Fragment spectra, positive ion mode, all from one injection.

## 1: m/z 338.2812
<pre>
338.2814,"100" C24H36N+ precursor
134.0958,"32" C9H12N+
266.1865,"9"
267.1947,"8"
256.2608,"5"
135.0983,"4"
268.2009,"2"
106.0665,"2" C7H8N+
</pre>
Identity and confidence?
Ion formula probably C24H36N+. This scan alone may not settle the call. RT 650 s.
Chance of each structure for C24H35N [M+H]+: CC(C)(C)CC(C)(C)c1ccc(Nc2ccc(C(C)(C)C)cc2)cc1 0.27 | CC(C)(C)CC(C)(C)c1ccc(Nc2ccccc2C(C)(C)C)cc1 0.03 | 2,4-ditert-butyl-N-(4-tert-butylphenyl)aniline, CC(C)(C)c1ccc(Nc2ccc(C(C)(C)C)cc2C(C)(C)C)cc1 0.03 | not listed 0.67

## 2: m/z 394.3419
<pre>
394.3441,"100" C28H44N+ precursor
134.0958,"28" C9H12N+
322.2487,"14"
323.2559,"7"
190.1568,"7" C13H20N+
266.1884,"4" C19H24N+
210.1255,"3" C15H16N+
135.1001,"2"
338.2807,"2" C24H36N+ loss of C4H8
124.0859,"2"
306.2195,"2"
211.1267,"2"
308.2303,"2"
339.2802,"1"
</pre>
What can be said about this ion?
Likely formula C28H43N ([M+H]+, ion C28H44N+). This scan alone may not settle the call. RT 708 s.
Chance of each structure for C28H43N [M+H]+: DODPA, CC(C)(C)CC(C)(C)c1ccc(Nc2ccc(C(C)(C)CC(C)(C)C)cc2)cc1 0.39 | CCC(C)CC(C)(C)c1ccc(Nc2ccc(C(C)(C)CC(C)(C)C)cc2)cc1 0.03 | CCCC(C)C(C)(C)c1ccc(Nc2ccc(C(C)(C)C(C)CCC)cc2)cc1 0.03 | not listed 0.55

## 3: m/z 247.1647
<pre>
124.0870,"100" C6H10N3+
148.0858,"31" C8H10N3+ loss of C4H9N3
165.1122,"12" C8H13N4+ loss of C4H6N2
107.0603,"10" C6H7N2+
125.0888,"6"
189.1105,"4"
149.0876,"3"
166.1148,"2"
206.1326,"2"
190.1151,"1"
</pre>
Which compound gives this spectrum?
Ion formula probably C12H19N6+. RT 845 s.

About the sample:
Source given for the study: Homo sapiens
Acquired on: maXis
Health: no asthma
Material: child mattress dust
Study: Mattress Dust
MassIVE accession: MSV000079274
